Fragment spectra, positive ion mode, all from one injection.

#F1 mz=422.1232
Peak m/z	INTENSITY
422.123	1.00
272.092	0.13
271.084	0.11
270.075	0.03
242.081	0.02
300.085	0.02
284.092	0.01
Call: Formula candidates: C15H24N3O9S+ (score 0.33, explains 100%). RT = 224 s

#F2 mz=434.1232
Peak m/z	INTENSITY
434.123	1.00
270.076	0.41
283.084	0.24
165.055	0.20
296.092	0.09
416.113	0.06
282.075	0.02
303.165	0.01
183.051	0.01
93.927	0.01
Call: Ion C24H20NO7+, likely [M+H]+ of C24H19NO7; structure open. RT = 224 s.
Fragment ions: 165.055: C9H9O3+; 270.076: C15H12NO4+ (C9H8O3 lost); 282.075: C16H12NO4+ (C8H8O3 lost); 283.084: C16H13NO4+•; 296.092: C17H14NO4+ (C7H6O3 lost); 416.113: C24H18NO6+ (H2O lost); 434.123: C24H20NO7+ (precursor)

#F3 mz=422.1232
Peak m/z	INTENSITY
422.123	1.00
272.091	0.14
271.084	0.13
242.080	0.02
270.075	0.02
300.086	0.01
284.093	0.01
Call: Formula candidates: C23H20NO7+ (score 0.84, explains 100%). Assuming C23H20NO7+: fragments: 300.086 C16H14NO5+, 284.093 C16H14NO4+, 272.091 C15H14NO4+, 270.075 C15H12NO4+, 242.080 C14H12NO3+. RT = 226 s

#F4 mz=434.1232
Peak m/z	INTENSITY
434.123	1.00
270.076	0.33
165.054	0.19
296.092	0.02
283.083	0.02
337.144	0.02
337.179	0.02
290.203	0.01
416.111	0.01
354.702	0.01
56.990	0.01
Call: Ion C24H20NO7+, likely [M+H]+ of C24H19NO7; structure open. RT = 226 s.
Fragment ions: 165.054: C9H9O3+; 270.076: C15H12NO4+ (C9H8O3 lost); 296.092: C17H14NO4+ (C7H6O3 lost); 434.123: C24H20NO7+ (precursor)

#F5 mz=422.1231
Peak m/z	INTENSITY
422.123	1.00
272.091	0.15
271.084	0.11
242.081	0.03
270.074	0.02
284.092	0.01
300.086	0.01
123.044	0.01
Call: Formula candidates: C23H20NO7+ (score 0.84, explains 100%). Assuming C23H20NO7+: peaks explained: 300.086 C16H14NO5+, 284.092 C16H14NO4+, 272.091 C15H14NO4+, 242.081 C14H12NO3+, 123.044 C7H7O2+. RT = 227 s

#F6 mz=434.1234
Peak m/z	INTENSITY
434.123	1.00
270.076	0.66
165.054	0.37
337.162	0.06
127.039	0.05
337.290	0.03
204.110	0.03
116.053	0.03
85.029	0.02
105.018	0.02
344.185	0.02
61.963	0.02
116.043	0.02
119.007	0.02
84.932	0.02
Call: Best ion formula, uncertain: C24H20NO7+. A better scan would help confirm this. RT = 227 s.
Fragment ions: 127.039: C6H7O3+; 165.054: C9H9O3+; 270.076: C15H12NO4+ (C9H8O3 lost); 434.123: C24H20NO7+ (precursor)

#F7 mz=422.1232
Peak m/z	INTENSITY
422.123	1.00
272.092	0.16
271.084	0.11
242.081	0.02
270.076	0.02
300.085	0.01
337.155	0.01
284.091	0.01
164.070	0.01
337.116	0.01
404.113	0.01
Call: Formula candidates: C18H25NNaO7S+ (score 0.09, explains 94%). RT = 228 s

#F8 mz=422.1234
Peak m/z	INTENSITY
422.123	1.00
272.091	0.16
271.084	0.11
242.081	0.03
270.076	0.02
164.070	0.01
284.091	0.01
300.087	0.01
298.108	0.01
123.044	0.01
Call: Formula candidates: C23H20NO7+ (score 0.89, explains 92%). Assuming C23H20NO7+: peaks explained: 300.087 C16H14NO5+, 284.091 C16H14NO4+, 272.091 C15H14NO4+, 270.076 C15H12NO4+, 242.081 C14H12NO3+, 164.070 C9H10NO2+. RT = 229 s

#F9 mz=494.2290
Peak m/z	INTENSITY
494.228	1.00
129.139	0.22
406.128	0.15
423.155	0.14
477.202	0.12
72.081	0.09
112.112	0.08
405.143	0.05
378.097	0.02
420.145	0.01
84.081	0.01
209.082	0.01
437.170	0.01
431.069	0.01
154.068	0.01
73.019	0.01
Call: Best ion formula, uncertain: C27H32N3O6+. RT = 229 s.
Fragment ions: 72.081: C4H10N+; 84.081: C5H10N+; 112.112: C7H14N+; 129.139: C7H17N2+; 378.097: C21H16NO6+ (C6H16N2 lost); 405.143: C23H21N2O5+ (C4H11NO lost); 406.128: C23H20NO6+ (C4H12N2 lost); 420.145: C24H22NO6+ (C3H10N2 lost); 423.155: C23H23N2O6+ (C4H9N lost); 477.202: C27H29N2O6+ (NH3 lost); 494.228: C27H32N3O6+ (precursor)

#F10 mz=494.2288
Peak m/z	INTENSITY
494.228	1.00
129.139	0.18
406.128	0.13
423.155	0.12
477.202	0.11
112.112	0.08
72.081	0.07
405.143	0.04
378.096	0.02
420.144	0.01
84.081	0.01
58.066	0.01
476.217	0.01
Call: Best ion formula, uncertain: C27H32N3O6+. RT = 230 s.
Fragment ions: 58.066: C3H8N+; 72.081: C4H10N+; 84.081: C5H10N+; 112.112: C7H14N+; 129.139: C7H17N2+; 378.096: C21H16NO6+ (C6H16N2 lost); 405.143: C23H21N2O5+ (C4H11NO lost); 406.128: C23H20NO6+ (C4H12N2 lost); 420.144: C24H22NO6+ (C3H10N2 lost); 423.155: C23H23N2O6+ (C4H9N lost); 477.202: C27H29N2O6+ (NH3 lost); 494.228: C27H32N3O6+ (precursor)

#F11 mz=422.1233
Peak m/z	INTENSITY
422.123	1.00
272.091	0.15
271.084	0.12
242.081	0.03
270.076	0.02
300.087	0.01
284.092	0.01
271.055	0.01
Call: Formula candidates: C23H20NO7+ (score 0.85, explains 100%); C15H24N3O9S+ (score 0.09, explains 100%). Assuming C23H20NO7+: main product ions: 300.087 C16H14NO5+, 272.091 C15H14NO4+, 270.076 C15H12NO4+, 242.081 C14H12NO3+. RT = 230 s

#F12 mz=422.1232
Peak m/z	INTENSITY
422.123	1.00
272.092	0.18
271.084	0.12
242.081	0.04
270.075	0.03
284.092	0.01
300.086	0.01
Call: Formula candidates: C23H20NO7+ (score 0.84, explains 100%). Assuming C23H20NO7+: peaks explained: 300.086 C16H14NO5+, 284.092 C16H14NO4+, 272.092 C15H14NO4+, 270.075 C15H12NO4+, 242.081 C14H12NO3+. RT = 231 s

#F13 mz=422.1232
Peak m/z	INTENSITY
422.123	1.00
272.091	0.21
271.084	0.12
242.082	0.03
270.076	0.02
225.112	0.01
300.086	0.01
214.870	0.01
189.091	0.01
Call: Formula candidates: C23H20NO7+ (score 0.82, explains 94%). Assuming C23H20NO7+: main product ions: 272.091 C15H14NO4+, 270.076 C15H12NO4+, 242.082 C14H12NO3+. RT = 232 s

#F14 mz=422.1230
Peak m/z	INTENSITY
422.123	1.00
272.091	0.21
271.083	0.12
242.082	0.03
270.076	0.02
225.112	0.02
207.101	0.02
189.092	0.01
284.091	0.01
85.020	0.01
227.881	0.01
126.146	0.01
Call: Formula candidates: C23H20NO7+ (score 0.81, explains 88%); C15H24N3O9S+ (score 0.15, explains 88%). Assuming C23H20NO7+: fragment formulas: 272.091 C15H14NO4+, 270.076 C15H12NO4+, 242.082 C14H12NO3+, 189.092 C12H13O2+. RT = 233 s

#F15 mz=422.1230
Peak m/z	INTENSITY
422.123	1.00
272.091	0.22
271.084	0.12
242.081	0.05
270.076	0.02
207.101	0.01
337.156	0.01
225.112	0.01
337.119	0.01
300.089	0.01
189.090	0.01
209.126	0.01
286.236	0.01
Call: Formula candidates: C15H24N3O9S+ (score 0.20, explains 90%). RT = 233 s

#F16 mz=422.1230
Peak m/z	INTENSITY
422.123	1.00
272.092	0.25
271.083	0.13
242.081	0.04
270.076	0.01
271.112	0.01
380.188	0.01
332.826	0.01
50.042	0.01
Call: Formula candidates: C23H20NO7+ (score 0.81, explains 84%). Assuming C23H20NO7+: fragments: 272.092 C15H14NO4+, 271.112 C20H15O+, 270.076 C15H12NO4+, 242.081 C14H12NO3+. RT = 234 s

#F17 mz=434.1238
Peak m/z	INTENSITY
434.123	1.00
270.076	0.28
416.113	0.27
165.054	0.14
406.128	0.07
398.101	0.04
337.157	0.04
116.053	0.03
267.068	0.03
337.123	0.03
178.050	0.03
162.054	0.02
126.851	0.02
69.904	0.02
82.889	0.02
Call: Best ion formula, uncertain: C24H20NO7+. A better scan would help confirm this. RT = 234 s.
Fragment ions: 162.054: C9H8NO2+; 165.054: C9H9O3+; 178.050: C9H8NO3+; 270.076: C15H12NO4+ (C9H8O3 lost); 398.101: C24H16NO5+ (2 H2O lost); 406.128: C23H20NO6+ (CO lost); 416.113: C24H18NO6+ (H2O lost); 434.123: C24H20NO7+ (precursor)

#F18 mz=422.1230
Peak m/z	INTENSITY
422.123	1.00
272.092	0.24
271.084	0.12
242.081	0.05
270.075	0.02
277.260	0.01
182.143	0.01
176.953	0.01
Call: Formula candidates: C23H20NO7+ (score 0.81, explains 82%). Assuming C23H20NO7+: fragment formulas: 272.092 C15H14NO4+, 270.075 C15H12NO4+, 242.081 C14H12NO3+. RT = 235 s

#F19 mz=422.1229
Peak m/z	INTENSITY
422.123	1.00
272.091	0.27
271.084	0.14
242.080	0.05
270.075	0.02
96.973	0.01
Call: Formula candidates: C23H20NO7+ (score 0.72, explains 93%); C15H24N3O9S+ (score 0.19, explains 93%). Assuming C23H20NO7+: assigned ions: 272.091 C15H14NO4+, 270.075 C15H12NO4+, 242.080 C14H12NO3+. RT = 236 s

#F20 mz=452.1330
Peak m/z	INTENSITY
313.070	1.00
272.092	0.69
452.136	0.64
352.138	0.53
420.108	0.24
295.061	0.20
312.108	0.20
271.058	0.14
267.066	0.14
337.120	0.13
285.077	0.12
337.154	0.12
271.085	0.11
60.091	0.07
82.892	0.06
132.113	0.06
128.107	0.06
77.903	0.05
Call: Formula candidates: C16H26N3O10S+ (score 0.17, explains 80%). Losses from the precursor: CH4O to 420.108. Small ions: 132.113 C5H14N3O+, 128.107 C7H14NO+. RT = 236 s

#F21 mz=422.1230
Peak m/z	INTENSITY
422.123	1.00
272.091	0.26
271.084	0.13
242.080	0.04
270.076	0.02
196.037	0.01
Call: Best ion formula, uncertain: C23H20NO7+. This ion alone may not settle the call. RT = 237 s.
Fragment ions: 242.080: C14H12NO3+ (C9H8O4 lost); 270.076: C15H12NO4+ (C8H8O3 lost); 271.084: C15H13NO4+•; 272.091: C15H14NO4+ (C8H6O3 lost); 422.123: C23H20NO7+ (precursor)

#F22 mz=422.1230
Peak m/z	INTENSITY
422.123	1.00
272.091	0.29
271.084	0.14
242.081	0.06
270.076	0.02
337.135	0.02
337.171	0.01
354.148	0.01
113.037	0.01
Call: Best ion formula, uncertain: C23H20NO7+. This ion alone may not settle the call. RT = 238 s.
Fragment ions: 242.081: C14H12NO3+ (C9H8O4 lost); 270.076: C15H12NO4+ (C8H8O3 lost); 271.084: C15H13NO4+•; 272.091: C15H14NO4+ (C8H6O3 lost); 422.123: C23H20NO7+ (precursor)

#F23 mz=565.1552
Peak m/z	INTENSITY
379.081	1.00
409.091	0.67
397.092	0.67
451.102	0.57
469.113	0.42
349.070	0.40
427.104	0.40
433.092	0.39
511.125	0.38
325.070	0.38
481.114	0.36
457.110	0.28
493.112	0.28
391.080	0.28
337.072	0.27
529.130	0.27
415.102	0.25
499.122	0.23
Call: Composition C26H29O14+; not identified further. RT = 238 s.
Fragment ions: 325.070: C18H13O6+; 337.072: C19H13O6+; 397.092: C21H17O8+ (C5H12O6 lost); 415.102: C21H19O9+ (C5H10O5 lost); 427.104: C22H19O9+ (C4H10O5 lost); 433.092: C24H17O8+ (C2H12O6 lost); 451.102: C24H19O9+ (C2H10O5 lost); 469.113: C24H21O10+ (C2H8O4 lost); 481.114: C25H21O10+ (CH8O4 lost); 493.112: C26H21O10+ (H8O4 lost); 499.122: C25H23O11+ (CH6O3 lost); 511.125: C26H23O11+ (3 H2O lost)

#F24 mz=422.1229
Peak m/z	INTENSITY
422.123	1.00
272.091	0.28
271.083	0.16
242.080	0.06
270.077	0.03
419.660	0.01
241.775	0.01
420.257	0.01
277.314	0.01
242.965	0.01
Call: Best ion formula, uncertain: C23H20NO7+. This ion alone may not settle the call. RT = 238 s.
Fragment ions: 242.080: C14H12NO3+ (C9H8O4 lost); 270.077: C15H12NO4+ (C8H8O3 lost); 271.083: C15H13NO4+•; 272.091: C15H14NO4+ (C8H6O3 lost); 422.123: C23H20NO7+ (precursor)

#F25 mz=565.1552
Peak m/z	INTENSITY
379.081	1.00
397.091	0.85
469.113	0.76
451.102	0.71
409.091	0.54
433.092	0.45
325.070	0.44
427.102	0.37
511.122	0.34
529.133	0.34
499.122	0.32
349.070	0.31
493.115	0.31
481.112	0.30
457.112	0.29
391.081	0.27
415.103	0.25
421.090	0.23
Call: Composition C26H29O14+; not identified further. RT = 239 s.
Fragment ions: 325.070: C18H13O6+; 397.091: C21H17O8+ (C5H12O6 lost); 415.103: C21H19O9+ (C5H10O5 lost); 421.090: C23H17O8+ (C3H12O6 lost); 427.102: C22H19O9+ (C4H10O5 lost); 433.092: C24H17O8+ (C2H12O6 lost); 451.102: C24H19O9+ (C2H10O5 lost); 457.112: C23H21O10+ (C3H8O4 lost); 469.113: C24H21O10+ (C2H8O4 lost); 481.112: C25H21O10+ (CH8O4 lost); 493.115: C26H21O10+ (H8O4 lost); 499.122: C25H23O11+ (CH6O3 lost); 511.122: C26H23O11+ (3 H2O lost); 529.133: C26H25O12+ (2 H2O lost)

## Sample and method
Source: Tradescantia spathacea
Instrument: Orbitrap Fusion
Setting: botanical garden, adult live plants
Material: stem
Study: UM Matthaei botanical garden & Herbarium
